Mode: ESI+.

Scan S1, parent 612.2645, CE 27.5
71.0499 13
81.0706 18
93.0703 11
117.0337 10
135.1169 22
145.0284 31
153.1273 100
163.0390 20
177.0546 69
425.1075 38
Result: Tentative composition C29H42NO13+.
Annotated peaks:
  m/z 71.0499 C4H7O+
  m/z 81.0706 C6H9+
  m/z 93.0703 C7H9+
  m/z 117.0337 C8H5O+
  m/z 135.1169 C10H15+
  m/z 145.0284 C9H5O2+
  m/z 153.1273 C10H17O+
  m/z 163.0390 C9H7O3+
  m/z 177.0546 C10H9O3+
  m/z 425.1075 C19H21O11+

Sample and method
Source given for the study: Solidago canadensis
MS platform: Q Exactive
Project: Reference metabolome of Solidago canadensis, several tissues, redundant spectra removed
